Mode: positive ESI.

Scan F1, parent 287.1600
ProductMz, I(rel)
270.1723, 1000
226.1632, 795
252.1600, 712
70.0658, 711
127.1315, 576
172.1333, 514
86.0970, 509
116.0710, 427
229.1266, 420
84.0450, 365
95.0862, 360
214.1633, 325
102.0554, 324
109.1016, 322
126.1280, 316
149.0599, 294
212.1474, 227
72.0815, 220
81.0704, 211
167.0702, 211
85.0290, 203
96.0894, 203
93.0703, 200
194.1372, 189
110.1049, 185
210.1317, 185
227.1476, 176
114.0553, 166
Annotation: Best ion formula, uncertain: C13H23N2O5+. This spectrum alone may not be enough to confirm it. Retention time: 8.7 min.
Fragment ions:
- 70.0658 C4H8N+
- 72.0815 C4H10N+
- 81.0704 C6H9+
- 84.0450 C4H6NO+
- 85.0290 C4H5O2+
- 86.0970 C5H12N+
- 93.0703 C7H9+ (C6H14N2O5 lost)
- 95.0862 C7H11+ (C6H12N2O5 lost)
- 102.0554 C4H8NO2+ (C9H15NO3 lost)
- 109.1016 C8H13+ (C5H10N2O5 lost)
- 114.0553 C5H8NO2+ (C8H15NO3 lost)
- 116.0710 C5H10NO2+ (C8H13NO3 lost)
- 126.1280 C8H16N+ (C5H7NO5 lost)
- 149.0599 C9H9O2+ (C4H14N2O3 lost)
- 167.0702 C9H11O3+ (C4H12N2O2 lost)
- 172.1333 C9H18NO2+ (C4H5NO3 lost)

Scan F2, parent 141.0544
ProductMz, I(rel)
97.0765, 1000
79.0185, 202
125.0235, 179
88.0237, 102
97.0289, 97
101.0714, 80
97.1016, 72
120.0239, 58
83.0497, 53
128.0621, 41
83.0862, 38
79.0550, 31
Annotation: Composition C7H9O3+; not identified further. A better scan would help confirm this. Much of the strong signal is not assigned to this ion. Retention time: 8.7 min.

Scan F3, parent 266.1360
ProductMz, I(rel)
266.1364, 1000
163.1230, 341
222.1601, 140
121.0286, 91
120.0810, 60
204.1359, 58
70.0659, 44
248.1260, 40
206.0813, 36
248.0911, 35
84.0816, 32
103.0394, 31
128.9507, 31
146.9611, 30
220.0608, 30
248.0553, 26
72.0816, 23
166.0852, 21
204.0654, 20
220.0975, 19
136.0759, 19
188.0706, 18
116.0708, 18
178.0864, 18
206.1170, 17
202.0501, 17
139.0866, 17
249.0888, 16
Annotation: Composition C12H21NNaO4+; not identified further. A better scan would help confirm this. Retention time: 8.7 min.

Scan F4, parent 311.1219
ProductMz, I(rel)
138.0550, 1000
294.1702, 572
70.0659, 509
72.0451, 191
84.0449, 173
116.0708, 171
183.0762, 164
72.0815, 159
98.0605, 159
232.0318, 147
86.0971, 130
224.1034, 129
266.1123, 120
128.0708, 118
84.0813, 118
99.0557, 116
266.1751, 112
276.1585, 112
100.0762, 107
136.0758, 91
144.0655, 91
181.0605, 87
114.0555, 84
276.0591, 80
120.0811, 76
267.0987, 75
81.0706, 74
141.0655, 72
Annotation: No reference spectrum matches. No formula scored well. Fragments with one fitting formula: 144.0655 C6H10NO3+, 138.0550 C7H8NO2+, 136.0758 C8H10NO+, 128.0708 C6H10NO2+, 120.0811 C8H10N+, 116.0708 C5H10NO2+, 114.0555 C5H8NO2+, 100.0762 C5H10NO+, 99.0557 C4H7N2O+, 98.0605 C5H8NO+, 86.0971 C5H12N+, 84.0813 C5H10N+, 84.0449 C4H6NO+. Possible markers: 84.0449 (glutamate or glutamine fragment). Retention time: 8.6 min.

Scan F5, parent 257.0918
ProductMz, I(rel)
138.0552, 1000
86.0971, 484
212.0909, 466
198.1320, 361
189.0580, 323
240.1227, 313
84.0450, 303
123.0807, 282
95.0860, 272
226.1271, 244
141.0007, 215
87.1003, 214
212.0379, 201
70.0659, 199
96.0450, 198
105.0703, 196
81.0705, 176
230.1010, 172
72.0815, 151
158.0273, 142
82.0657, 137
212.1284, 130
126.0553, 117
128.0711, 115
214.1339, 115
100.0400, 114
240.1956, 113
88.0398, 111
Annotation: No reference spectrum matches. No formula scored well. Fragments with one fitting formula: 138.0552 C7H8NO2+, 128.0711 C6H10NO2+, 126.0553 C6H8NO2+, 123.0807 C8H11O+, 105.0703 C8H9+, 100.0400 C4H6NO2+, 96.0450 C5H6NO+, 95.0860 C7H11+, 88.0398 C3H6NO2+, 86.0971 C5H12N+, 84.0450 C4H6NO+, 82.0657 C5H8N+, 81.0705 C6H9+. Possible markers: 86.0971 (leucine or isoleucine immonium), 84.0450 (glutamate or glutamine fragment). Retention time: 8.6 min.

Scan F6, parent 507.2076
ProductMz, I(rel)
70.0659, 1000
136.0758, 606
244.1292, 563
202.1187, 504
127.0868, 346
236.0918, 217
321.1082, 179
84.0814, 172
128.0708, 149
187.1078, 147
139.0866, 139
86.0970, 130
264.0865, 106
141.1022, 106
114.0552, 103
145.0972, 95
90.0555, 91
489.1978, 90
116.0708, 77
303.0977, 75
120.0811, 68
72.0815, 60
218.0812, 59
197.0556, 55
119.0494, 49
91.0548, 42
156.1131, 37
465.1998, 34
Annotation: Ion C23H31N4O9+, likely [M+H]+ of C23H30N4O9; structure open. Retention time: 8.8 min.
Fragment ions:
- 70.0659 C4H8N+
- 72.0815 C4H10N+
- 84.0814 C5H10N+
- 86.0970 C5H12N+
- 90.0555 C3H8NO2+
- 91.0548 C7H7+
- 114.0552 C5H8NO2+
- 116.0708 C5H10NO2+
- 119.0494 C8H7O+
- 120.0811 C8H10N+
- 127.0868 C6H11N2O+
- 128.0708 C6H10NO2+
- 136.0758 C8H10NO+
- 139.0866 C7H11N2O+
- 141.1022 C7H13N2O+
- 145.0972 C6H13N2O2+
- 187.1078 C8H15N2O3+
- 197.0556 C8H9N2O4+
- 202.1187 C8H16N3O3+
- 218.0812 C12H12NO3+
- 236.0918 C12H14NO4+
- 244.1292 C10H18N3O4+
- 264.0865 C13H14NO5+
- 303.0977 C15H15N2O5+
- 321.1082 C15H17N2O6+ (C8H14N2O3 lost)
- 489.1978 C23H29N4O8+ (H2O lost)

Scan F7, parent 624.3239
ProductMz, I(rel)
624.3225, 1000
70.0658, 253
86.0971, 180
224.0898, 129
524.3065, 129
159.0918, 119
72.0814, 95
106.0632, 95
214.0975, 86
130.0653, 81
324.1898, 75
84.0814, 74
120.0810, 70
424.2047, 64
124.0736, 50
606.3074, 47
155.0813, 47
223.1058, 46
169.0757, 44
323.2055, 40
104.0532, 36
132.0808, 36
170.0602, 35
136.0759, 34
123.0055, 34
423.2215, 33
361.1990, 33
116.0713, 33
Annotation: [M+Na]+ of C27H47N5O10; a weak lead is O=C1CCC(=O)N(O)CCCCCNC(=O)CCC(=O)N(O)CCCCCOC(=O)CCC(=O)N(O)CCCCCN1 or something close to it. Retention time: 8.6 min.
Ranked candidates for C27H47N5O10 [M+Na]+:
- 41% O=C1CCC(=O)N(O)CCCCCNC(=O)CCC(=O)N(O)CCCCCOC(=O)CCC(=O)N(O)CCCCCN1
- 59% none of these
Fragment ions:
- 70.0658 C4H8N+
- 72.0814 C4H10N+
- 84.0814 C5H10N+
- 86.0971 C5H12N+
- 106.0632 C5H9NNa+
- 116.0713 C5H10NO2+
- 120.0810 C8H10N+
- 123.0055 C4H4NaO3+
- 124.0736 C5H11NNaO+
- 130.0653 C9H8N+
- 132.0808 C9H10N+
- 136.0759 C8H10NO+
- 155.0813 C7H11N2O2+
- 159.0918 C10H11N2+
- 169.0757 C11H9N2+
- 170.0602 C11H8NO+
- 214.0975 C12H12N3O+
- 223.1058 C9H16N2NaO3+
- 224.0898 C9H15NNaO4+
- 323.2055 C14H28N4NaO3+
- 324.1898 C14H27N3NaO4+
- 361.1990 C19H30NaO5+
- 424.2047 C15H30N5O9+
- 524.3065 C23H43N5NaO7+ (C4H4O3 lost)
- 624.3225 precursor

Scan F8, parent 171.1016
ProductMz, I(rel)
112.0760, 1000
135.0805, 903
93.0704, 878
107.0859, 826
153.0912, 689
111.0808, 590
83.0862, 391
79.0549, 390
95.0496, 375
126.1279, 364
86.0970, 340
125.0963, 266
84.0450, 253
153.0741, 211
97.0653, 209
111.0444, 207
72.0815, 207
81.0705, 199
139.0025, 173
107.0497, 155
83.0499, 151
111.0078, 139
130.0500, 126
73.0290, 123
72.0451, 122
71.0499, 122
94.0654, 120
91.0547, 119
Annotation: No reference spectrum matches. No formula scored well. Precursor loses H2O to 153.0912, 2 H2O to 135.0805, C2H4O2 to 111.0808, CH2O2 + H2O to 107.0859. Fragments with one fitting formula: 125.0963 C8H13O+, 112.0760 C6H10NO+, 111.0808 C7H11O+, 111.0444 C6H7O2+, 107.0859 C8H11+, 97.0653 C6H9O+, 95.0496 C6H7O+, 94.0654 C6H8N+, 93.0704 C7H9+, 83.0862 C6H11+, 81.0705 C6H9+, 79.0549 C6H7+, 73.0290 C3H5O2+. Retention time: 8.6 min.

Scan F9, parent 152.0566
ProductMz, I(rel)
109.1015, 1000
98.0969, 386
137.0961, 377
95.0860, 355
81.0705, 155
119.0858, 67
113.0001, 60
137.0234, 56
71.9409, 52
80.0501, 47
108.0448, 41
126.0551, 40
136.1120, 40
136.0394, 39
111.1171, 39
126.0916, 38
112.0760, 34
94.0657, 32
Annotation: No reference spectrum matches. No formula scored well. Retention time: 8.7 min.

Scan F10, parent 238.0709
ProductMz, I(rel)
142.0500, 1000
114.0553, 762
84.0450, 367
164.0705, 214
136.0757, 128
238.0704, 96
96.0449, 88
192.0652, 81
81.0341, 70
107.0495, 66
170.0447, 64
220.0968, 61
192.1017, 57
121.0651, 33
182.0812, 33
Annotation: [M+H]+ of C11H11NO5; best candidate, uncertain: O=C(CN1C(=O)CCC1C(=O)O)c1ccco1. Likely class: Carboxylic acids and derivatives. Retention time: 8.7 min.
Ranked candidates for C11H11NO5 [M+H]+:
- 67% O=C(CN1C(=O)CCC1C(=O)O)c1ccco1
- 33% none of these
Fragment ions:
- 81.0341 C5H5O+ (C6H7NO4 lost)
- 84.0450 C4H6NO+ (C7H6O4 lost)
- 96.0449 C5H6NO+ (C6H6O4 lost)
- 107.0495 C7H7O+ (C4H5NO4 lost)
- 114.0553 C5H8NO2+ (C6H4O3 lost)
- 136.0757 C8H10NO+ (C3H2O4 lost)
- 142.0500 C6H8NO3+ (C5H4O2 lost)
- 164.0705 C9H10NO2+ (C2H2O3 lost)
- 170.0447 C7H8NO4+ (C4H4O lost)
- 192.0652 C10H10NO3+ (CH2O2 lost)
- 238.0704 precursor

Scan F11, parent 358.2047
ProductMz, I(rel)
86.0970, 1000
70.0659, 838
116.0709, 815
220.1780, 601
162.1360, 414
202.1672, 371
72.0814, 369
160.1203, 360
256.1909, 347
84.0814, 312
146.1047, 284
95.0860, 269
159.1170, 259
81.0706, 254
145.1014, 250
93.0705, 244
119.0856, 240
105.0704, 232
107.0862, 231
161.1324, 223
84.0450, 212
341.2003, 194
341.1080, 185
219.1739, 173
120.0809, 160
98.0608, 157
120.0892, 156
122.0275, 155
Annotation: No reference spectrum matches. No formula scored well. Fragments with one fitting formula: 161.1324 C12H17+, 159.1170 C12H15+, 145.1014 C11H13+, 120.0809 C8H10N+, 119.0856 C9H11+, 116.0709 C5H10NO2+, 107.0862 C8H11+, 105.0704 C8H9+, 95.0860 C7H11+, 93.0705 C7H9+, 86.0970 C5H12N+, 84.0814 C5H10N+, 84.0450 C4H6NO+, 72.0814 C4H10N+. Possible markers: 120.0809 (phenylalanine immonium), 86.0970 (leucine or isoleucine immonium), 84.0814 (lysine or pipecolate immonium). Retention time: 8.6 min.

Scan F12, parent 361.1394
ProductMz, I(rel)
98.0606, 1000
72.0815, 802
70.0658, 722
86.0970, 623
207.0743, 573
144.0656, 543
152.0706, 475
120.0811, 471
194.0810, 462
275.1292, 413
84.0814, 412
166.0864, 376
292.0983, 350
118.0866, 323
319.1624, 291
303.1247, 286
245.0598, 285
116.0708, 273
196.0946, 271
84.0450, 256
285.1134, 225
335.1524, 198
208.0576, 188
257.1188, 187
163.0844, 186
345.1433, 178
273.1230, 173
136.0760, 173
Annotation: Best ion formula, uncertain: C18H21N2O6+. This spectrum alone may not be enough to confirm it. Retention time: 8.7 min.
Fragment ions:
- 70.0658 C4H8N+
- 72.0815 C4H10N+
- 84.0450 C4H6NO+
- 84.0814 C5H10N+
- 86.0970 C5H12N+
- 98.0606 C5H8NO+
- 116.0708 C5H10NO2+
- 118.0866 C5H12NO2+
- 120.0811 C8H10N+
- 136.0760 C8H10NO+
- 144.0656 C6H10NO3+
- 152.0706 C8H10NO2+
- 166.0864 C9H12NO2+ (C9H9NO4 lost)
- 194.0810 C10H12NO3+ (C8H9NO3 lost)
- 245.0598 C17H9O2+ (CH12N2O4 lost)
- 273.1230 C15H17N2O3+ (C3H4O3 lost)
- 275.1292 C16H19O4+ (C2H2N2O2 lost)
- 285.1134 C17H17O4+ (CH4N2O2 lost)

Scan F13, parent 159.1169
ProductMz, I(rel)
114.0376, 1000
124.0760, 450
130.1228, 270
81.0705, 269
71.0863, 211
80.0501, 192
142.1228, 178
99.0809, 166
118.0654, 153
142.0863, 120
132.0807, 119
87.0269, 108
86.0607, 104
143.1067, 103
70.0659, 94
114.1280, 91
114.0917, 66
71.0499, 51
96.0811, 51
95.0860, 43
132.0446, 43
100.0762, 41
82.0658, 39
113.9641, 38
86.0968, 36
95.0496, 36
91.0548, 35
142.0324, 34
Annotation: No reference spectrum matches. No formula scored well. Precursor loses C6H6 to 81.0705. Fragments with one fitting formula: 81.0705 C6H9+. Retention time: 8.7 min.

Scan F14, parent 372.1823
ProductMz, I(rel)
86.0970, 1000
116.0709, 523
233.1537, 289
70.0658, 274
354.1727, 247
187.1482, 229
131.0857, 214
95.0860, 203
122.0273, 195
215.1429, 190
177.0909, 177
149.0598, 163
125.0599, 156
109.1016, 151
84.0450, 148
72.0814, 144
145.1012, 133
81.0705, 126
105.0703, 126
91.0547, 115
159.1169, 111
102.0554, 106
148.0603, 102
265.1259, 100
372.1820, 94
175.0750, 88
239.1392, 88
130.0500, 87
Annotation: Best ion formula, uncertain: C21H26NO5+. Retention time: 8.7 min.
Fragment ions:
- 70.0658 C4H8N+
- 72.0814 C4H10N+
- 81.0705 C6H9+
- 84.0450 C4H6NO+
- 86.0970 C5H12N+
- 91.0547 C7H7+
- 95.0860 C7H11+
- 102.0554 C4H8NO2+
- 105.0703 C8H9+
- 109.1016 C8H13+
- 116.0709 C5H10NO2+
- 125.0599 C7H9O2+
- 130.0500 C5H8NO3+
- 131.0857 C10H11+
- 145.1012 C11H13+
- 148.0603 C5H10NO4+
- 149.0598 C9H9O2+
- 159.1169 C12H15+
- 175.0750 C11H11O2+ (C10H15NO3 lost)
- 177.0909 C11H13O2+ (C10H13NO3 lost)
- 187.1482 C14H19+ (C7H7NO5 lost)
- 215.1429 C15H19O+ (C6H7NO4 lost)
- 233.1537 C15H21O2+ (C6H5NO3 lost)
- 372.1820 precursor

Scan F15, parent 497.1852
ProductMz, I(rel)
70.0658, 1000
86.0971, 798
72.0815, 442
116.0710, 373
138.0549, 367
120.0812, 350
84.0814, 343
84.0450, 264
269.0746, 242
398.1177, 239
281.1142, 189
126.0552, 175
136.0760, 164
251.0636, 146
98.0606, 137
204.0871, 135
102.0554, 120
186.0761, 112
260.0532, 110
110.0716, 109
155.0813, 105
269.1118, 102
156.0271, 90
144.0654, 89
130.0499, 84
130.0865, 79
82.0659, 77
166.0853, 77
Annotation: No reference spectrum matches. No formula scored well. Fragments with one fitting formula: 144.0654 C6H10NO3+, 138.0549 C7H8NO2+, 136.0760 C8H10NO+, 130.0865 C6H12NO2+, 130.0499 C5H8NO3+, 126.0552 C6H8NO2+, 120.0812 C8H10N+, 116.0710 C5H10NO2+, 110.0716 C5H8N3+, 102.0554 C4H8NO2+, 98.0606 C5H8NO+, 86.0971 C5H12N+, 84.0814 C5H10N+, 84.0450 C4H6NO+. Possible markers: 136.0760 (tyrosine immonium), 120.0812 (phenylalanine immonium), 86.0971 (leucine or isoleucine immonium). Retention time: 8.7 min.

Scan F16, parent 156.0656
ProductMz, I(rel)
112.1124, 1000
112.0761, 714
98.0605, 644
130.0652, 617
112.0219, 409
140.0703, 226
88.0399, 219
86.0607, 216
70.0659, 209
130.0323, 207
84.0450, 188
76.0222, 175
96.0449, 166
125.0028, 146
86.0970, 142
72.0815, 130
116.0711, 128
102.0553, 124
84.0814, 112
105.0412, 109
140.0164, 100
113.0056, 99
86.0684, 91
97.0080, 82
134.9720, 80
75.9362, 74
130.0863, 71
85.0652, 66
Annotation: Ion C7H10NO3+, likely [M+H]+ of C7H9NO3; structure open. Retention time: 8.6 min.

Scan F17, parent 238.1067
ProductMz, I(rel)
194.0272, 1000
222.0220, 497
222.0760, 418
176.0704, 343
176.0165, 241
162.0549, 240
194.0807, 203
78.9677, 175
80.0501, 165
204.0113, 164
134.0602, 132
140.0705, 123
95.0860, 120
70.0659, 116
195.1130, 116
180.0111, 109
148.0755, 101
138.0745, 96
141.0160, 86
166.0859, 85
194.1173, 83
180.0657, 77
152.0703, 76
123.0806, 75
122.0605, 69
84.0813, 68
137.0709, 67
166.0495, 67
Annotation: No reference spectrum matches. No formula scored well. Fragments with one fitting formula: 148.0755 C9H10NO+, 140.0705 C7H10NO2+, 123.0806 C8H11O+, 122.0605 C7H8NO+, 95.0860 C7H11+, 84.0813 C5H10N+, 80.0501 C5H6N+. Retention time: 8.7 min.

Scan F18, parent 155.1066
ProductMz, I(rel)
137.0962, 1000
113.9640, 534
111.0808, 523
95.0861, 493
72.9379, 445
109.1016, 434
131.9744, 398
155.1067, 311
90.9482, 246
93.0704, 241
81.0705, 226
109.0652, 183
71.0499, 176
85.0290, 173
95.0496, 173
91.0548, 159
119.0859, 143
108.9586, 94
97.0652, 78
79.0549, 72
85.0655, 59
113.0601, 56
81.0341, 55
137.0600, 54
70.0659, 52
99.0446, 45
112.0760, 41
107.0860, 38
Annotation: Ion C9H15O2+, likely [M+H]+ of C9H14O2; structure open. Retention time: 8.6 min.
Fragment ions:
- 71.0499 C4H7O+ (C5H8O lost)
- 79.0549 C6H7+ (C3H8O2 lost)
- 81.0341 C5H5O+ (C4H10O lost)
- 81.0705 C6H9+ (C3H6O2 lost)
- 85.0290 C4H5O2+ (C5H10 lost)
- 85.0655 C5H9O+ (C4H6O lost)
- 91.0548 C7H7+ (C2H8O2 lost)
- 93.0704 C7H9+ (C2H6O2 lost)
- 95.0496 C6H7O+ (C3H8O lost)
- 95.0861 C7H11+ (C2H4O2 lost)
- 97.0652 C6H9O+ (C3H6O lost)
- 99.0446 C5H7O2+ (C4H8 lost)
- 109.0652 C7H9O+ (C2H6O lost)
- 109.1016 C8H13+ (CH2O2 lost)
- 111.0808 C7H11O+ (C2H4O lost)
- 113.0601 C6H9O2+ (C3H6 lost)
- 119.0859 C9H11+ (2 H2O lost)
- 137.0962 C9H13O+ (H2O lost)
- 155.1067 precursor

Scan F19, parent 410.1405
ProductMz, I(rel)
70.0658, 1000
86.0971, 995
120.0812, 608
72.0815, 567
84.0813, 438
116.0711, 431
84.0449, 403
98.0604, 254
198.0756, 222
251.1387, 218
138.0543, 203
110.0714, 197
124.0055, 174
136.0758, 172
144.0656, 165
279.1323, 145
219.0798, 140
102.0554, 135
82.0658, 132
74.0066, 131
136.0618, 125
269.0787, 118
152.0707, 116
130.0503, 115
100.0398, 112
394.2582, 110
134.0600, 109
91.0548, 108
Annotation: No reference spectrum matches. No formula scored well. Fragments with one fitting formula: 152.0707 C8H10NO2+, 144.0656 C6H10NO3+, 136.0758 C8H10NO+, 136.0618 C5H6N5+, 134.0600 C8H8NO+, 130.0503 C5H8NO3+, 120.0812 C8H10N+, 116.0711 C5H10NO2+, 110.0714 C5H8N3+, 102.0554 C4H8NO2+, 100.0398 C4H6NO2+, 98.0604 C5H8NO+, 91.0548 C7H7+, 86.0971 C5H12N+, 84.0813 C5H10N+, 84.0449 C4H6NO+, 82.0658 C5H8N+. Possible markers: 136.0758 (tyrosine immonium), 120.0812 (phenylalanine immonium), 110.0714 (histidine immonium). Retention time: 8.7 min.

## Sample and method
Organism or sample type: Streptomyces clavuligerus
Sample: strain: ATCC 27064
Data set: Streptomyces clavuligerus Lab
